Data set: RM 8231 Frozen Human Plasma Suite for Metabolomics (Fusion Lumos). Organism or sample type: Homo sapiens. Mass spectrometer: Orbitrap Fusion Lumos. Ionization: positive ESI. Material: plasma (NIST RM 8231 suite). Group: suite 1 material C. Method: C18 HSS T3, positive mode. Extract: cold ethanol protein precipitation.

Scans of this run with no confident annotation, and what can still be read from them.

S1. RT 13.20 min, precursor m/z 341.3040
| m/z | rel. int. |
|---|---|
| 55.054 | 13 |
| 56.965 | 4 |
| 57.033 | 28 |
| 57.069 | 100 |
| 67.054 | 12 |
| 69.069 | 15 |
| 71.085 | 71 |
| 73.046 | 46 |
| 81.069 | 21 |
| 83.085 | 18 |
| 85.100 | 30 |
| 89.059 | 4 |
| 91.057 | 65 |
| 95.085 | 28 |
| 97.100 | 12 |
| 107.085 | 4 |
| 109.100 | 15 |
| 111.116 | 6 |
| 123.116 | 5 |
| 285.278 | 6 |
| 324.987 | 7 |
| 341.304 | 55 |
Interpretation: Likely the lipid MG 18:0 (C21H42O4, [M+H-H2O]+).
Peak formulas, by exact mass: 55.054: C4H7+; 57.033: C3H5O+; 57.069: C4H9+; 67.054: C5H7+; 69.069: C5H9+; 71.085: C5H11+; 81.069: C6H9+; 83.085: C6H11+; 85.100: C6H13+; 95.085: C7H11+; 97.100: C7H13+; 107.085: C8H11+; 109.100: C8H13+; 111.116: C8H15+; 123.116: C9H15+; 341.304: C21H41O3+ precursor

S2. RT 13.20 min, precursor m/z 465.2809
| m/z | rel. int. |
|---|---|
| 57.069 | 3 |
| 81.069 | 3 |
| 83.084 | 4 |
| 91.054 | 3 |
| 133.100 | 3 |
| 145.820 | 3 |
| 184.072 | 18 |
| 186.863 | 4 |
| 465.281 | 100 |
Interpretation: Low-mass fragments fit 81.069 C6H9+, 57.069 C4H9+.

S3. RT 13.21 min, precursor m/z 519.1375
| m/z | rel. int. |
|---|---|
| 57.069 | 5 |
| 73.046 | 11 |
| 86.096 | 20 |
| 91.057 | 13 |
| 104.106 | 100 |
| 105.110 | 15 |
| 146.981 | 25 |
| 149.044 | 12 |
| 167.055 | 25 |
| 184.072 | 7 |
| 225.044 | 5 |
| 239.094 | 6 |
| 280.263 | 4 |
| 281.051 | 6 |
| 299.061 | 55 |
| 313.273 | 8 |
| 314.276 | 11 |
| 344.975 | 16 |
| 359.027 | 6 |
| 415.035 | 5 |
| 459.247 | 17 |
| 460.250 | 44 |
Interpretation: Reads as metal adduct ion. A better scan would help confirm this.

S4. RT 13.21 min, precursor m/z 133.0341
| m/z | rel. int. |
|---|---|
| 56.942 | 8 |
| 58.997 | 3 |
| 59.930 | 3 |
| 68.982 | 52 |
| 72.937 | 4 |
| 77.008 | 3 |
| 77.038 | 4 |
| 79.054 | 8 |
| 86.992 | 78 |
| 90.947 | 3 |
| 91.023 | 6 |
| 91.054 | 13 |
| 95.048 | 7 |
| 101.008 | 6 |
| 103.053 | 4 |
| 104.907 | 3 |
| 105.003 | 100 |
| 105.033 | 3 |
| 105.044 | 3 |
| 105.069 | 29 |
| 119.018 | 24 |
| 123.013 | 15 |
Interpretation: Probably not a sample metabolite as such: magnesium adduct ion, MgC3H9O4+.

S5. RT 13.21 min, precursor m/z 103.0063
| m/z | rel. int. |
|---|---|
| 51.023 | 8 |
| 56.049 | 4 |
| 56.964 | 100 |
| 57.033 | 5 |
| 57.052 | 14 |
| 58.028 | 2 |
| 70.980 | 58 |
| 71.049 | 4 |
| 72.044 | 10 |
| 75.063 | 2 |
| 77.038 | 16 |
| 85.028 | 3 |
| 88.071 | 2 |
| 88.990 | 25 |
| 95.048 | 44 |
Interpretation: Probably not a sample metabolite as such: calcium adduct ion, CaC2H7O2+.

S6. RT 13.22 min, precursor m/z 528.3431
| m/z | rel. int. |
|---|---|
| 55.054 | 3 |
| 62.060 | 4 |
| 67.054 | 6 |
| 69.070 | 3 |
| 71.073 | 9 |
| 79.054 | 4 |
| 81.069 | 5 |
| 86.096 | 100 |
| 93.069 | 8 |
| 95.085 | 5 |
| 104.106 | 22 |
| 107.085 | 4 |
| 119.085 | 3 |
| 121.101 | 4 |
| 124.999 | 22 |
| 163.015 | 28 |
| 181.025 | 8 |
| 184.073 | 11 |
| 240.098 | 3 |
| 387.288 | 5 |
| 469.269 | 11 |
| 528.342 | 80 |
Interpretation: Tentative composition C28H51NO6P+. Likely class: Glycerophospholipids.
Peak formulas, by exact mass: 62.060: C2H8NO+; 67.054: C5H7+; 79.054: C6H7+; 81.069: C6H9+; 86.096: C5H12N+; 93.069: C7H9+; 95.085: C7H11+; 104.106: C5H14NO+; 124.999: C2H6O4P+; 163.015: C5H8O4P+; 181.025: C5H10O5P+; 184.073: C5H15NO4P+; 387.288: C25H39O3+ loss of C3H12NO3P; 469.269: C25H42O6P+ loss of C3H9N; 528.342: C28H51NO6P+ precursor

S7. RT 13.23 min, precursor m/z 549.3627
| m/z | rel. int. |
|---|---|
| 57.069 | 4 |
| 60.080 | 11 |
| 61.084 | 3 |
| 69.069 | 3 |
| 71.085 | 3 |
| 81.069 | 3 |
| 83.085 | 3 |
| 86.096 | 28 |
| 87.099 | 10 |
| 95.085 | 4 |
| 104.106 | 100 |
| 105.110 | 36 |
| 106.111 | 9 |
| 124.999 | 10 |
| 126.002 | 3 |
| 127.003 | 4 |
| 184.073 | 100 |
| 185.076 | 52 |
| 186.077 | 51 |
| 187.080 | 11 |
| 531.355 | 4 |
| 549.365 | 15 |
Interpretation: Ranked ion formulas (unconfirmed): C29H49N4O6+ 0.24. Low-mass fragments fit 104.106 C5H14NO+, 86.096 C5H12N+, 60.080 C3H10N+. Commonly read as 104.106 (choline), though other structures fit.

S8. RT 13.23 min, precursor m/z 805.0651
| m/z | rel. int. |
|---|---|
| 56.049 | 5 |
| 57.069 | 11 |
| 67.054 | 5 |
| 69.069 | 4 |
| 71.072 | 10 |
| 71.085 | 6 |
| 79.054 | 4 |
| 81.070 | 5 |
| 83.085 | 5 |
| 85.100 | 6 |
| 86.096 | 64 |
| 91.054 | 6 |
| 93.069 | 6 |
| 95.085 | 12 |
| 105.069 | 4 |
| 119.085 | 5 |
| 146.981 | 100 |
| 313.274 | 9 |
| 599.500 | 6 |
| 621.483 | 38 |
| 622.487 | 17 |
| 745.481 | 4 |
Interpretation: Low-mass fragments fit 119.085 C9H11+, 95.085 C7H11+, 93.069 C7H9+, 91.054 C7H7+, 86.096 C5H12N+, 85.100 C6H13+, 81.070 C6H9+, 71.085 C5H11+, 67.054 C5H7+, 57.069 C4H9+. Commonly read as 86.096 (leucine or isoleucine immonium), though other structures fit.

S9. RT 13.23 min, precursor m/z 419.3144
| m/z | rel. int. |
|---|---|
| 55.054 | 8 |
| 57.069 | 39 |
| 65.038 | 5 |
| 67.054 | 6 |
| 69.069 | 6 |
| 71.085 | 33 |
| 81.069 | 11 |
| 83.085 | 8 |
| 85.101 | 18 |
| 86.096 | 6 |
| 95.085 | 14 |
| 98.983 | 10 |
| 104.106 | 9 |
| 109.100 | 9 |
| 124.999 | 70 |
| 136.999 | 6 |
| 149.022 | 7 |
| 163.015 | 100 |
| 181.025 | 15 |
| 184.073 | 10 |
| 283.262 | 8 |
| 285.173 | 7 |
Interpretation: Likely formula C26H42O4 ([M+H]+, ion C26H43O4+). Some main peaks are unassigned, so the spectrum may be mixed.

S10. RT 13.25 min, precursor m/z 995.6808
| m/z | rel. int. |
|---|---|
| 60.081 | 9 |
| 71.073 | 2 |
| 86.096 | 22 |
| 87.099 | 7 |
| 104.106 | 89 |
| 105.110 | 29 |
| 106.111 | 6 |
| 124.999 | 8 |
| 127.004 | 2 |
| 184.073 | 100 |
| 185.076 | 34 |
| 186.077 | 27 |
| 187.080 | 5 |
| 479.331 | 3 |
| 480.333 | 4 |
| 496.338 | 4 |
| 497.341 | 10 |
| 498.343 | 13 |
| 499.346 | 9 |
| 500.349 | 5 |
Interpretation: Low-mass fragments fit 104.106 C5H14NO+, 86.096 C5H12N+, 60.081 C3H10N+. Commonly read as 104.106 (choline), though other structures fit.

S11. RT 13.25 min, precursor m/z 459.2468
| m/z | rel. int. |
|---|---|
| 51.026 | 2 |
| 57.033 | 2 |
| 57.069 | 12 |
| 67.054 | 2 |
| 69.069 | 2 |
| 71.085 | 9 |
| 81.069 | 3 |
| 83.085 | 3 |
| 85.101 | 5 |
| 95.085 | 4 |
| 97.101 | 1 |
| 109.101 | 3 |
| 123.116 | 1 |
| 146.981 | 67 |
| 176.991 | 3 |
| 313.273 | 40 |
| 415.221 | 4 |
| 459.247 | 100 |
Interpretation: Tentative composition C21H41NaO7P+. Likely class: Glycerophospholipids.
Chance of each structure for C21H41O7P [M+Na]+: CCCCCCCCCCCCCCCC(=O)OCC(O)COP1(=O)OCCO1 (in silico), p=0.12; other, p=0.88
Peak formulas, by exact mass: 57.069: C4H9+; 71.085: C5H11+; 81.069: C6H9+; 83.085: C6H11+; 85.101: C6H13+; 95.085: C7H11+; 146.981: C2H5NaO4P+; 176.991: C3H7NaO5P+; 459.247: C21H41NaO7P+ precursor

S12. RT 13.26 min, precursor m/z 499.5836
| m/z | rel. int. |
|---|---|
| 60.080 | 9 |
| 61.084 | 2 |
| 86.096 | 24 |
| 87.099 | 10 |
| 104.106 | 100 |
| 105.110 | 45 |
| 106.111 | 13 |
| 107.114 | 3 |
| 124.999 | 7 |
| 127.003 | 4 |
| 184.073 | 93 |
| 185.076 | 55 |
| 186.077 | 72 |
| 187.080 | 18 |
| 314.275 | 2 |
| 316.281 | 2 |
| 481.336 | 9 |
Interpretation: Low-mass fragments fit 104.106 C5H14NO+, 86.096 C5H12N+, 60.080 C3H10N+. Commonly read as 104.106 (choline), though other structures fit.

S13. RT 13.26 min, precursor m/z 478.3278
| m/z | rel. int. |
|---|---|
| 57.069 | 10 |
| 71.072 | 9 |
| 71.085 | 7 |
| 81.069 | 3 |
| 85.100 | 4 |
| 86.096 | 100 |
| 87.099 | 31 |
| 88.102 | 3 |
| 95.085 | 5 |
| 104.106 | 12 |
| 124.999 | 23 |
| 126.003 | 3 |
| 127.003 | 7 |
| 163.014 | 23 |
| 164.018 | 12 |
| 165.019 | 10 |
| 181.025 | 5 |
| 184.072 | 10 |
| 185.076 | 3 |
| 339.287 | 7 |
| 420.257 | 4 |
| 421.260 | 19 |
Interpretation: A weak lead: LPC 16:0, C24H50NO7P, [M+H-H2O]+.
Peak formulas, by exact mass: 57.069: C4H9+; 71.085: C5H11+; 85.100: C6H13+; 86.096: C5H12N+; 95.085: C7H11+; 104.106: C5H14NO+; 124.999: C2H6O4P+; 163.014: C5H8O4P+; 181.025: C5H10O5P+; 184.072: C5H15NO4P+; 339.287: C21H39O3+ loss of C3H10NO3P

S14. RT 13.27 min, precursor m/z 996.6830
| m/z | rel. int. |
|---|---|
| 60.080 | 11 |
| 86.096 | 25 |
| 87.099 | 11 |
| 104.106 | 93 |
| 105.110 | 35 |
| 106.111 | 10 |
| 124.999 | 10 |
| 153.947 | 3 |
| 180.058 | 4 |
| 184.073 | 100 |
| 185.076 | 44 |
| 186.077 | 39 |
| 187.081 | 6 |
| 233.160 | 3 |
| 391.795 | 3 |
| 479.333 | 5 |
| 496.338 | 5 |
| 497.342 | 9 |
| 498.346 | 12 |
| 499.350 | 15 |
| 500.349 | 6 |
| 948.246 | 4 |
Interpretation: Low-mass fragments fit 104.106 C5H14NO+, 86.096 C5H12N+, 60.080 C3H10N+. Commonly read as 104.106 (choline), though other structures fit.

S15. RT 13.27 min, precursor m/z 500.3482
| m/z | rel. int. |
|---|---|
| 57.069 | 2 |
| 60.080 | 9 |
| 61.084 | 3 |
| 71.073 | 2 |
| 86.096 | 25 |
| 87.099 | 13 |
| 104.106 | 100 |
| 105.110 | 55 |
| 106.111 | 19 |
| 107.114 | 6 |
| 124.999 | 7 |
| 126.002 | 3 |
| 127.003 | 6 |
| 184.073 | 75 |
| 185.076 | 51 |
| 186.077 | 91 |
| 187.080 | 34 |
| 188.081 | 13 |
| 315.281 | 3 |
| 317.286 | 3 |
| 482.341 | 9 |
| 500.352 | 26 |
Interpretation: Low-mass fragments fit 104.106 C5H14NO+, 86.096 C5H12N+, 60.080 C3H10N+. Commonly read as 104.106 (choline), though other structures fit.
